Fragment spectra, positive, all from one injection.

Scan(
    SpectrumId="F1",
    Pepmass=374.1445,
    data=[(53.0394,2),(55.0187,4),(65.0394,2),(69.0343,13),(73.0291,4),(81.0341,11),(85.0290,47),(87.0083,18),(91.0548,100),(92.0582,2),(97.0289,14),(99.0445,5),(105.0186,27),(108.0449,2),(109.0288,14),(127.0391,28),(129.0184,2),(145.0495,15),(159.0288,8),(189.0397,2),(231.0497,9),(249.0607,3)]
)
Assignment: Tentatively O=C(O)CC(=O)OCC1OC(OCc2ccccc2)C(O)C(O)C1O or a related isomer (C16H20O9, [M+NH4]+). Likely class: Organooxygen compounds. (p = 0.56). CE 27.5.
Ranked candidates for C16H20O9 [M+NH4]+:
0.56 O=C(O)CC(=O)OCC1OC(OCc2ccccc2)C(O)C(O)C1O
0.44 not listed
Fragment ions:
m/z 69.0343 C4H5O+
m/z 73.0291 C3H5O2+
m/z 81.0341 C5H5O+
m/z 85.0290 C4H5O2+
m/z 87.0083 C3H3O3+
m/z 91.0548 C7H7+
m/z 97.0289 C5H5O2+
m/z 99.0445 C5H7O2+
m/z 105.0186 C3H5O4+
m/z 109.0288 C6H5O2+
m/z 127.0391 C6H7O3+
m/z 145.0495 C6H9O4+
m/z 159.0288 C6H7O5+
m/z 231.0497 C9H11O7+

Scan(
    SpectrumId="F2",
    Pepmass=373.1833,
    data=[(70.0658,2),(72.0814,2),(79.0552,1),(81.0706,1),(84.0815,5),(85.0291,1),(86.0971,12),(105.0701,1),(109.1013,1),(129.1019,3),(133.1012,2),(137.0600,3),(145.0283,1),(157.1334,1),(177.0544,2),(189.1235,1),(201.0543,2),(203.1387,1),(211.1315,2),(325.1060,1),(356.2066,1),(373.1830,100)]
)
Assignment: Losses from the precursor: C6H10O5 to 211.1315. Small ions: 157.1334 C8H17N2O+, 137.0600 C8H9O2+, 133.1012 C10H13+, 109.1013 C8H13+, 105.0701 C8H9+. CE 27.5.

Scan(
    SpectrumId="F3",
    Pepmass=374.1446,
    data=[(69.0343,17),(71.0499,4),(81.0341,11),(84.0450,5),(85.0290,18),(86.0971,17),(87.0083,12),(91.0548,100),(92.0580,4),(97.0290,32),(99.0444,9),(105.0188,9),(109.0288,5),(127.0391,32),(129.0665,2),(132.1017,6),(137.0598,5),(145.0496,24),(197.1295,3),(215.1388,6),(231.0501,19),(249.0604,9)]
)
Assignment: Tentatively O=C(O)CC(=O)OCC1OC(OCc2ccccc2)C(O)C(O)C1O or a related isomer (C16H20O9, [M+NH4]+). Likely class: Organooxygen compounds. (p = 0.54). CE 27.5.
Ranked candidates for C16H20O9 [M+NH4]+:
0.54 O=C(O)CC(=O)OCC1OC(OCc2ccccc2)C(O)C(O)C1O
0.46 not listed
Fragment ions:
m/z 69.0343 C4H5O+
m/z 71.0499 C4H7O+
m/z 81.0341 C5H5O+
m/z 85.0290 C4H5O2+
m/z 87.0083 C3H3O3+
m/z 91.0548 C7H7+
m/z 97.0290 C5H5O2+
m/z 99.0444 C5H7O2+
m/z 105.0188 C3H5O4+
m/z 109.0288 C6H5O2+
m/z 127.0391 C6H7O3+
m/z 137.0598 C8H9O2+
m/z 145.0496 C6H9O4+
m/z 231.0501 C9H11O7+
m/z 249.0604 C9H13O8+

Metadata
Species named by the depositors: Rostellularia procumbens
Acquired on: Q Exactive
Dataset: Reference metabolome of Rostellularia procumbens, several tissues, redundant spectra removed
